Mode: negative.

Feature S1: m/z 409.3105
strong (>30%): 409.310 [precursor]
medium (5-30%): 202.079
weak (<5%): 59.014 [C2H3O2-] 61.988 203.086 283.243 [C21H31-] 327.233 [C22H31O2-] 335.237 [C24H31O-] 337.222 353.247 393.280 [C27H37O2-]
Call: Best ion formula, uncertain: C28H41O2-. Class: Benzene and substituted derivatives. It comes off at 1.2 min. Energy setting: 33.

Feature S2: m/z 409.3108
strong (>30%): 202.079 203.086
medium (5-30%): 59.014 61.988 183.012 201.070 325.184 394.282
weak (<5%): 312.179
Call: Small ions: 59.014 C2H3O2-. Ranked ion formulas (unconfirmed): C20H45N2O4S- 0.73. It comes off at 1.2 min. Energy setting: 33.

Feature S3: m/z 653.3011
strong (>30%): 78.959 [O3P-] 653.301 [precursor]
medium (5-30%): 202.079 285.126 [C14H22O4P-]
weak (<5%): 149.001 [C4H6O4P-] 203.086 355.167 [C18H28O5P-] 447.134 [C19H29O8P2-]
Call: Best ion formula, uncertain: C33H51O9P2-. It comes off at 1.2 min. Energy setting: 33.

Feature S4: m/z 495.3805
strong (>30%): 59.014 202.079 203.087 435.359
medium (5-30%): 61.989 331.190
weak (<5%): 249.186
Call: Precursor loses C2H4O2 to 435.359. Small ions: 59.014 C2H3O2-. It comes off at 1.2 min. Energy setting: 33.

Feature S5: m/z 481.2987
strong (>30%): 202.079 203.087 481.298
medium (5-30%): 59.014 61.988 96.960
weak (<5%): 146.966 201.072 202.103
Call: Small ions: 59.014 C2H3O2-. Ranked ion formulas (unconfirmed): C27H45O5S- 0.09. It comes off at 1.2 min. Energy setting: 33.

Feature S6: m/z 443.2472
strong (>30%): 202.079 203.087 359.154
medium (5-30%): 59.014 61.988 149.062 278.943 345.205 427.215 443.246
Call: Small ions: 59.014 C2H3O2-. Ranked ion formulas (unconfirmed): C23H39O6S- 0.47. It comes off at 1.2 min. Energy setting: 33.

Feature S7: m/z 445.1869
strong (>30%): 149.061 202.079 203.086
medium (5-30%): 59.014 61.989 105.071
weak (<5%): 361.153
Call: Small ions: 105.071 C8H9-, 59.014 C2H3O2-. It comes off at 1.3 min. Energy setting: 33.

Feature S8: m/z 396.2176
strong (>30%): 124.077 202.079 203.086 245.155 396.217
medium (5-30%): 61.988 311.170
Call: Ranked ion formulas (unconfirmed): C24H30NO4- 0.90. Assuming C24H30NO4-: peaks explained: 245.155 C16H21O2-, 124.077 C7H10NO-. It comes off at 1.3 min. Energy setting: 33.

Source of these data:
Instrument: Thermo Orbitrap Exploris 120
Run type: pooled QC
This injection: chromatography: HILIC; ACQUITY UPLC BEH Amide (150 x 2.1 mm, 1.7 μm); material: Colon
Study: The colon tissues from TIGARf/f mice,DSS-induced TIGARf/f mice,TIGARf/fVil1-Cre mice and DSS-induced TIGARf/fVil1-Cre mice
